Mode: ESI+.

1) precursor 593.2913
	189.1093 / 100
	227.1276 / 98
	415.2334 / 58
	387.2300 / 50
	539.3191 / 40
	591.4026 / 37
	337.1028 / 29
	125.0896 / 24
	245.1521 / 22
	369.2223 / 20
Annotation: Ion formula probably C29H46NaO11+. Another ion of the same compound would help confirm this. Elutes at 360 s.

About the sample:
Organism: Homo sapiens
Mass spectrometer: maXis
Study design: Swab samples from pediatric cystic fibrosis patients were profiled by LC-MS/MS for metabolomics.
Method: maXis LC-MS/MS
Clinical group: pediatric cystic fibrosis
Dataset: Pediatric CF samples
Accession: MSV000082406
